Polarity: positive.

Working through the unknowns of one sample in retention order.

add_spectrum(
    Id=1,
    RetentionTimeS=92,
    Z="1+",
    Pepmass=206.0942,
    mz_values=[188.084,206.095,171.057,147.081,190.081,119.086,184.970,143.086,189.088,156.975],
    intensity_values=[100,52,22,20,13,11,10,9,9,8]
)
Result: Best ion formula, uncertain: C9H17ClNO2+. Confidence 0.72.
Assigned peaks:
- 119.086 C9H11+ (H6ClNO2 lost)
- 171.057 C9H12ClO+ (H2O + NH3 lost)
- 188.084 C9H15ClNO+ (H2O lost)
- 206.095 C9H17ClNO2+ precursor

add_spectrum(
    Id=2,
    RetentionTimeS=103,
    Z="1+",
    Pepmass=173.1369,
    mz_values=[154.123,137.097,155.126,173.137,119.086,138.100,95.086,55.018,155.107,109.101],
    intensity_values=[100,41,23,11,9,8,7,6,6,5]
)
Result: [M+H]+ of C9H17NO2, probably gabapentin, NCC1(CC(=O)O)CCCCC1. Likely class: Carboxylic acids and derivatives. The selected precursor is its M+1 isotope peak. Confidence 0.80.

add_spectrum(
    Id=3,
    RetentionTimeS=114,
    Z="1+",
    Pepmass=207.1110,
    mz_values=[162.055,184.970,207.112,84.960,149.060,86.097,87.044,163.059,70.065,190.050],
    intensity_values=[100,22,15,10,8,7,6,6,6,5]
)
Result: Low-mass fragments fit 87.044 C4H7O2+, 86.097 C5H12N+, 70.065 C4H8N+.

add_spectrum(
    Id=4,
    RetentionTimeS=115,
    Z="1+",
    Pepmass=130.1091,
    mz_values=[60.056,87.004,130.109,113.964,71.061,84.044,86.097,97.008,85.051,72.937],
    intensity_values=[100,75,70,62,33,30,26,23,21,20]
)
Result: Likely formula C4H11N5 ([M+H]+, ion C4H12N5+).

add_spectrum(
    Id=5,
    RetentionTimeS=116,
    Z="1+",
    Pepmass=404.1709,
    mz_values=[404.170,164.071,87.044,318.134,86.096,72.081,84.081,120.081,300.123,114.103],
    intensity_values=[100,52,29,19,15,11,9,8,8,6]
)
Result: Ranked ion formulas (unconfirmed): C21H26NO7+ 0.71. Assuming C21H26NO7+: assigned ions: 318.134 C17H20NO5+, 300.123 C17H18NO4+, 164.071 C9H10NO2+, 87.044 C4H7O2+.

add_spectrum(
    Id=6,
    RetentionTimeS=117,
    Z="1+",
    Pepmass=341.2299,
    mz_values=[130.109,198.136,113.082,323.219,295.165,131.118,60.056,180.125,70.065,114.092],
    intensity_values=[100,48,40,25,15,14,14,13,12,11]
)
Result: Best ion formula, uncertain: C15H29N6O3+. Confidence 0.51.
Assigned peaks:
- 70.065 C4H8N+
- 113.082 C4H9N4+
- 114.092 C6H12NO+
- 131.118 C6H15N2O+
- 180.125 C8H14N5+ (C7H15NO3 lost)
- 198.136 C8H16N5O+ (C7H13NO2 lost)
- 323.219 C15H27N6O2+ (H2O lost)

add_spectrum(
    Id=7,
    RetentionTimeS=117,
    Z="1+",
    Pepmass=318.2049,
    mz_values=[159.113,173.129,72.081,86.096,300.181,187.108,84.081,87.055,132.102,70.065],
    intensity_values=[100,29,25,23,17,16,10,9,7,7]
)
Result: Low-mass fragments fit 132.102 C6H14NO2+, 87.055 C3H7N2O+, 86.096 C5H12N+, 84.081 C5H10N+, 72.081 C4H10N+, 70.065 C4H8N+.

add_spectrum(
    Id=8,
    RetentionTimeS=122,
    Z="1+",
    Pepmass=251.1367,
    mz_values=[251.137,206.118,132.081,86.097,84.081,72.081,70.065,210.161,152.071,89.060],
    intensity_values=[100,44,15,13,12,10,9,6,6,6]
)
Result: Likely formula C11H20N2O3 ([M+Na]+, ion C11H20N2NaO3+). Another ion of the same compound would help confirm this. Confidence 0.88.
Assigned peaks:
- 70.065 C4H8N+ (C7H12NNaO3 lost)
- 72.081 C4H10N+ (C7H10NNaO3 lost)
- 84.081 C5H10N+ (C6H10NNaO3 lost)
- 86.097 C5H12N+ (C6H8NNaO3 lost)
- 132.081 C9H10N+ (C2H10NNaO3 lost)
- 152.071 C8H10NO2+ (C3H10NNaO lost)
- 251.137 C11H20N2NaO3+ precursor

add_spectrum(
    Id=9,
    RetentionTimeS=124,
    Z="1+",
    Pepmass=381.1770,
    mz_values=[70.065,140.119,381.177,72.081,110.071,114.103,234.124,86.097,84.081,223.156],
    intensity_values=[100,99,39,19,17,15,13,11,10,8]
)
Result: Ranked ion formulas (unconfirmed): C17H25N4O6+ 0.50. The first would be C17H24N4O6 as [M+H]+. Assuming C17H25N4O6+: fragments: 234.124 C12H16N3O2+, 223.156 C11H19N4O+, 140.119 C7H14N3+, 114.103 C5H12N3+, 110.071 C5H8N3+, 86.097 C5H12N+, 84.081 C5H10N+, 72.081 C4H10N+, 70.065 C4H8N+.

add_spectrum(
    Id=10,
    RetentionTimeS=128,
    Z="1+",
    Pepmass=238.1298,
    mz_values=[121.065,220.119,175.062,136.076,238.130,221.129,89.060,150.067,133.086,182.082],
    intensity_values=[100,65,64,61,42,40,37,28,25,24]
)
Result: Best ion formula, uncertain: C10H16N5O2+. Confidence 0.72.
Assigned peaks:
- 136.076 C8H10NO+ (C2H6N4O lost)
- 150.067 C7H8N3O+ (C3H8N2O lost)
- 175.062 C8H7N4O+ (C2H9NO lost)
- 220.119 C10H14N5O+ (H2O lost)
- 238.130 C10H16N5O2+ precursor

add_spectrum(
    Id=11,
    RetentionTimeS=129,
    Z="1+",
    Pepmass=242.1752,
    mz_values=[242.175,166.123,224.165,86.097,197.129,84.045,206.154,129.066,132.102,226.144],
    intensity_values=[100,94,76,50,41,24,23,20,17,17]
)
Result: Best ion formula, uncertain: C13H24NO3+. The call may need more than this one scan. Confidence 0.74.
Assigned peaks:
- 84.045 C4H6NO+ (C9H18O2 lost)
- 86.097 C5H12N+ (C8H12O3 lost)
- 132.102 C6H14NO2+ (C7H10O lost)
- 166.123 C10H16NO+ (C3H8O2 lost)
- 206.154 C13H20NO+ (2 H2O lost)
- 224.165 C13H22NO2+ (H2O lost)
- 226.144 C12H20NO3+ (CH4 lost)
- 242.175 C13H24NO3+ precursor

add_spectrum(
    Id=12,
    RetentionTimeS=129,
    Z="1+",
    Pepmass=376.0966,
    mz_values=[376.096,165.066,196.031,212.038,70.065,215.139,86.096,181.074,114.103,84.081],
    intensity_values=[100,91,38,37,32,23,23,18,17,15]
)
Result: Best ion formula, uncertain: C17H18N3O5S+. Confidence 0.55.
Assigned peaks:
- 70.065 C4H8N+
- 84.081 C5H10N+
- 86.096 C5H12N+
- 114.103 C5H12N3+
- 165.066 C8H9N2O2+
- 181.074 C9H11NO3+•
- 212.038 C9H10NO3S+ (C8H8N2O2 lost)
- 376.096 C17H18N3O5S+ precursor

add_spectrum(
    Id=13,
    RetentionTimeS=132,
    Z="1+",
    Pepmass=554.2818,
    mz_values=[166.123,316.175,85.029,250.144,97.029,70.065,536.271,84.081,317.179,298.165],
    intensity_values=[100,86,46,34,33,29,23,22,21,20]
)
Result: Mass differences fit H2O to 536.271. Low-mass fragments fit 166.123 C10H16NO+, 97.029 C5H5O2+, 85.029 C4H5O2+, 84.081 C5H10N+, 70.065 C4H8N+.

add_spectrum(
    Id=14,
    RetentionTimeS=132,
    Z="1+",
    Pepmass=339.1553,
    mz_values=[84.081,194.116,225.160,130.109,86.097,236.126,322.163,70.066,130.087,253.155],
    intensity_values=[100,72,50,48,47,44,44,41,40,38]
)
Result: Best ion formula, uncertain: C16H23N2O6+. A better scan would help confirm this. Confidence 0.75.
Assigned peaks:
- 70.066 C4H8N+
- 84.081 C5H10N+
- 86.097 C5H12N+
- 130.087 C6H12NO2+
- 225.160 C12H21N2O2+ (C4H2O4 lost)
- 253.155 C13H21N2O3+ (C3H2O3 lost)

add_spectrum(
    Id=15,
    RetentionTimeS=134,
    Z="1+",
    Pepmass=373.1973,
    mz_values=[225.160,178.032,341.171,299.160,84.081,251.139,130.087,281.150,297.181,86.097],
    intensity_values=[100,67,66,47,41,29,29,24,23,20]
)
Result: Best ion formula, uncertain: C17H29N2O7+. Confidence 0.69.
Assigned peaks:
- 84.081 C5H10N+
- 86.097 C5H12N+
- 130.087 C6H12NO2+
- 225.160 C12H21N2O2+ (C5H8O5 lost)
- 251.139 C13H19N2O3+ (C4H10O4 lost)
- 281.150 C14H21N2O4+ (C3H8O3 lost)
- 297.181 C15H25N2O4+ (C2H4O3 lost)
- 299.160 C14H23N2O5+ (C3H6O2 lost)
- 341.171 C16H25N2O6+ (CH4O lost)

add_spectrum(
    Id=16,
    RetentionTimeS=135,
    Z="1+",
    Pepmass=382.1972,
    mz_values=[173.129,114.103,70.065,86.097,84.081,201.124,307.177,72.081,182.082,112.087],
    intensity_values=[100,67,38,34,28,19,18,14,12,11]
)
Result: Likely formula C18H27N3O6 ([M+H]+, ion C18H28N3O6+). Likely class: Polypeptides. Confidence 0.94.
Assigned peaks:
- 70.065 C4H8N+
- 72.081 C4H10N+
- 84.081 C5H10N+
- 86.097 C5H12N+
- 112.087 C5H10N3+
- 114.103 C5H12N3+
- 173.129 C8H17N2O2+
- 182.082 C9H12NO3+
- 201.124 C9H17N2O3+ (C9H11NO3 lost)
Ranked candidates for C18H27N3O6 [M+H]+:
- 30% Ser-Leu-Tyr, CC(C)CC(NC(=O)C(N)CO)C(=O)NC(Cc1ccc(O)cc1)C(=O)O
- 12% Ser-Ile-Tyr, CCC(C)C(NC(=O)C(N)CO)C(=O)NC(Cc1ccc(O)cc1)C(=O)O
- 58% something else

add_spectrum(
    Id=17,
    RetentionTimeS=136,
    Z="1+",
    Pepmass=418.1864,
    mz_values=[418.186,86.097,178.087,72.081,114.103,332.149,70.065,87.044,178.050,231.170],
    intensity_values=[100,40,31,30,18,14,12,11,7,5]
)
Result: Low-mass fragments fit 114.103 C5H12N3+, 87.044 C4H7O2+, 86.097 C5H12N+, 72.081 C4H10N+, 70.065 C4H8N+.

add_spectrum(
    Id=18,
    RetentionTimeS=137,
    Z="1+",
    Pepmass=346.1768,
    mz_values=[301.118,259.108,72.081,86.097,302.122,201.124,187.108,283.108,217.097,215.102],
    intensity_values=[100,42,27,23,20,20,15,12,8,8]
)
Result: Best ion formula, uncertain: C18H24N3O4+. A better scan would help confirm this. Confidence 0.77.
Assigned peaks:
- 72.081 C4H10N+
- 86.097 C5H12N+
- 187.108 C8H15N2O3+ (C10H9NO lost)
- 201.124 C9H17N2O3+ (C9H7NO lost)
- 215.102 C9H15N2O4+ (C9H9N lost)
- 217.097 C12H13N2O2+ (C6H11NO2 lost)
- 259.108 C14H15N2O3+ (C4H9NO lost)
- 283.108 C16H15N2O3+ (C2H9NO lost)
- 301.118 C16H17N2O4+ (C2H7N lost)

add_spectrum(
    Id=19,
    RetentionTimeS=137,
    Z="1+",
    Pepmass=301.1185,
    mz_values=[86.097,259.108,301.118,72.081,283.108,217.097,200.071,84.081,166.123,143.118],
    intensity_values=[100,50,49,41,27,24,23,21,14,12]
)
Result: The ion is C16H17N2O4+. Likely class: Benzene and substituted derivatives. A better scan would help confirm this. Confidence 0.98.
Assigned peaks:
- 72.081 C4H10N+
- 84.081 C5H10N+
- 200.071 C12H10NO2+ (C4H7NO2 lost)
- 217.097 C12H13N2O2+ (C4H4O2 lost)
- 259.108 C14H15N2O3+ (C2H2O lost)
- 283.108 C16H15N2O3+ (H2O lost)
- 301.118 C16H17N2O4+ precursor

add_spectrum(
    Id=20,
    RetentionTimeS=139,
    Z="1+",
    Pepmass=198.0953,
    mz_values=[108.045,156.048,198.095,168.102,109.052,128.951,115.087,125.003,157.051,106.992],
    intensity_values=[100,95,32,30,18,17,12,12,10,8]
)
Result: Ranked ion formulas (unconfirmed): C10H16NOS+ 0.10. Mass differences fit C3H6 to 156.048. Low-mass fragments fit 108.045 C6H6NO+.

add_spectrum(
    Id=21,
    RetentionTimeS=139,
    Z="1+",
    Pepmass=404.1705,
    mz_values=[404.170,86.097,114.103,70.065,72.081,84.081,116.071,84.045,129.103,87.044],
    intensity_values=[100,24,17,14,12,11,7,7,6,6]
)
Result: Low-mass fragments fit 129.103 C6H13N2O+, 116.071 C5H10NO2+, 114.103 C5H12N3+, 87.044 C4H7O2+, 86.097 C5H12N+, 84.081 C5H10N+, 84.045 C4H6NO+, 72.081 C4H10N+, 70.065 C4H8N+.

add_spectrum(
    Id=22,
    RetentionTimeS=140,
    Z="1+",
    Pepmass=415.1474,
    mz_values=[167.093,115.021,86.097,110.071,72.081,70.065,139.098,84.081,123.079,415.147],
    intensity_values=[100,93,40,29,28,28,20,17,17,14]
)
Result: Best ion formula, uncertain: C19H24N2NaO7+. Another ion of the same compound would help confirm this. Confidence 0.72.
Assigned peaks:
- 70.065 C4H8N+
- 72.081 C4H10N+
- 84.081 C5H10N+
- 86.097 C5H12N+
- 123.079 C6H12NaO+
- 415.147 C19H24N2NaO7+ precursor

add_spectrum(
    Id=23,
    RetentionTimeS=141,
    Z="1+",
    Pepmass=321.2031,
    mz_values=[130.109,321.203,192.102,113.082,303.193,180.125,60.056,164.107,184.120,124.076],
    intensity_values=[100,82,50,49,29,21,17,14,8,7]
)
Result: Best ion formula, uncertain: C15H25N6O2+. Confidence 0.54.
Assigned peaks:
- 113.082 C4H9N4+
- 124.076 C7H10NO+ (C8H15N5O lost)
- 164.107 C10H14NO+ (C5H11N5O lost)
- 180.125 C8H14N5+ (C7H11NO2 lost)
- 184.120 C7H14N5O+ (C8H11NO lost)
- 192.102 C11H14NO2+ (C4H11N5 lost)
- 303.193 C15H23N6O+ (H2O lost)
- 321.203 C15H25N6O2+ precursor

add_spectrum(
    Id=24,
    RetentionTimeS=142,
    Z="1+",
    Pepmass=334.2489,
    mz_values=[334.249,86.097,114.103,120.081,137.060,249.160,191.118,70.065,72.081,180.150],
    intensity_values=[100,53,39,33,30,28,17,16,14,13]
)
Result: Ranked ion formulas (unconfirmed): C19H32N3O2+ 0.72. Assuming C19H32N3O2+: fragments: 249.160 C14H21N2O2+, 191.118 C11H15N2O+, 180.150 C10H18N3+, 137.060 C8H9O2+, 120.081 C8H10N+, 114.103 C5H12N3+, 86.097 C5H12N+, 72.081 C4H10N+, 70.065 C4H8N+.

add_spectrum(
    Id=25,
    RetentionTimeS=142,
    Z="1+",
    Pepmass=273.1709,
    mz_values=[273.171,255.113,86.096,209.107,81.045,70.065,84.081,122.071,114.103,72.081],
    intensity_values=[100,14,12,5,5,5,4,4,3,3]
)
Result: Low-mass fragments fit 122.071 C6H8N3+, 114.103 C5H12N3+, 86.096 C5H12N+, 84.081 C5H10N+, 81.045 C4H5N2+, 72.081 C4H10N+, 70.065 C4H8N+.

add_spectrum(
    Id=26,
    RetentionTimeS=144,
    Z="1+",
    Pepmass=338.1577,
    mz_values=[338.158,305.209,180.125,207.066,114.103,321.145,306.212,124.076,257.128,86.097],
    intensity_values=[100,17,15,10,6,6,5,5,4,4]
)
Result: Low-mass fragments fit 124.076 C7H10NO+, 114.103 C5H12N3+, 86.097 C5H12N+.

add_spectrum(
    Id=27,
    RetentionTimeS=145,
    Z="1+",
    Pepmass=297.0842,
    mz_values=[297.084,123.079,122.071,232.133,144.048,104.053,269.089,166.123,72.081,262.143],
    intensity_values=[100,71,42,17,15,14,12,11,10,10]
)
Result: [M+H]+ of C12H16N4OS2, probably Cc1ncc(Cn2c(C)c(CCO)sc2=S)c(N)n1. Confidence 0.75.
Assigned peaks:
- 72.081 C4H10N+
- 104.053 C4H10NS+ (C8H7N3OS lost)
- 122.071 C6H8N3+ from *Cc1cnc(C)nc1N
- 123.079 C6H9N3+•
- 144.048 C6H10NOS+ (C6H7N3S lost)
- 166.123 C10H16NO+ (C2HN3S2 lost)
- 232.133 C12H16N4O+•
- 269.089 C11H17N4S2+ (CO lost)
- 297.084 C12H17N4OS2+ precursor
Ranked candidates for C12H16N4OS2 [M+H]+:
- 75% Cc1ncc(Cn2c(C)c(CCO)sc2=S)c(N)n1
- 25% something else

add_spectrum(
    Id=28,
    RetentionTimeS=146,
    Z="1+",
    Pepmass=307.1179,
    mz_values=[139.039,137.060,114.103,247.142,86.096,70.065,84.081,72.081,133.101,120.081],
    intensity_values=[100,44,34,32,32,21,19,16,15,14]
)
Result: Low-mass fragments fit 139.039 C7H7O3+, 137.060 C8H9O2+, 133.101 C10H13+, 120.081 C8H10N+, 114.103 C5H12N3+, 86.096 C5H12N+, 84.081 C5H10N+, 72.081 C4H10N+, 70.065 C4H8N+.

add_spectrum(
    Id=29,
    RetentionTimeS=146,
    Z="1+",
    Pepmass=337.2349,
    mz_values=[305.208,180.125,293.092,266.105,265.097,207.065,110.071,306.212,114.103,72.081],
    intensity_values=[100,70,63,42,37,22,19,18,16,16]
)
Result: Mass differences fit CH4O to 305.208. Low-mass fragments fit 114.103 C5H12N3+, 110.071 C5H8N3+, 72.081 C4H10N+.

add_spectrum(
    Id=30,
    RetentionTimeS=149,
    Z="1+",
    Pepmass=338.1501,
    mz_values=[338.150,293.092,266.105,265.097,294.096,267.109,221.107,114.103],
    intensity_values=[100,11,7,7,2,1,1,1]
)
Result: [M+H]+ of C19H19N3O3, probably Zolpidem carboxylic acid, Cc1ccc2nc(-c3ccc(C(=O)O)cc3)c(CC(=O)N(C)C)n2c1. Likely class: Azoles. Confidence 0.86.
Assigned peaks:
- 114.103 C5H12N3+
- 221.107 C15H13N2+ (C4H7NO3 lost)
- 265.097 C16H13N2O2+ from *Cc1c(-c2ccc(C(=O)O)cc2)nc2ccc(C)cn12
- 266.105 C16H14N2O2+•
- 293.092 C17H13N2O3+ (C2H7N lost)
- 338.150 C19H20N3O3+ precursor
Ranked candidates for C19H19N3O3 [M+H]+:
- 86% Zolpidem carboxylic acid, Cc1ccc2nc(-c3ccc(C(=O)O)cc3)c(CC(=O)N(C)C)n2c1
- 9% Cc1ccc(-c2nc3ccc(C(=O)O)cn3c2CC(=O)N(C)C)cc1
- 5% something else

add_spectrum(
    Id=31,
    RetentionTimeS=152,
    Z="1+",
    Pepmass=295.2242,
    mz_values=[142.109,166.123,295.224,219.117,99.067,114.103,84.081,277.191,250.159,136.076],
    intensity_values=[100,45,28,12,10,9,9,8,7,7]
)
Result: Ranked ion formulas (unconfirmed): C14H27N6O+ 0.17. Low-mass fragments fit 142.109 C5H12N5+, 114.103 C5H12N3+, 99.067 C3H7N4+, 84.081 C5H10N+.

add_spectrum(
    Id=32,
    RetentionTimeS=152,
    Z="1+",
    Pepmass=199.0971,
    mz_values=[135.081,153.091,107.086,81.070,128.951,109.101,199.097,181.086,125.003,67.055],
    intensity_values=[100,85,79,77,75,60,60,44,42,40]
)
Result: Mass differences fit H2O to 181.086, CH2O2 to 153.091, CH2O2 + H2O to 135.081, C5H8O4 to 67.055. Low-mass fragments fit 153.091 C9H13O2+, 135.081 C9H11O+, 109.101 C8H13+, 107.086 C8H11+, 81.070 C6H9+, 67.055 C5H7+.

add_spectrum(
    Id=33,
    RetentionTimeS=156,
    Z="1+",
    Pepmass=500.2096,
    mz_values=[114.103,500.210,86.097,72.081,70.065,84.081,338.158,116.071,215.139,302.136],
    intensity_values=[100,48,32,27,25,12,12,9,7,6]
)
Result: Likely formula C21H35NO11 ([M+Na]+, ion C21H35NNaO11+). Another ion of the same compound would help confirm this. Confidence 0.86.
Assigned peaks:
- 70.065 C4H8N+
- 72.081 C4H10N+
- 84.081 C5H10N+
- 86.097 C5H12N+
- 116.071 C5H10NO2+
- 338.158 C15H25NNaO6+ (C6H10O5 lost)
- 500.210 C21H35NNaO11+ precursor

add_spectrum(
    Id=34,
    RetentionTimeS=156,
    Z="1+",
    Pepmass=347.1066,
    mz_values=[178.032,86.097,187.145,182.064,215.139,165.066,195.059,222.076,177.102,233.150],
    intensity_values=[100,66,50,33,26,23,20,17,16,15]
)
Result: Ranked ion formulas (unconfirmed): C17H19N2O4S+ 0.40. Low-mass fragments fit 86.097 C5H12N+.
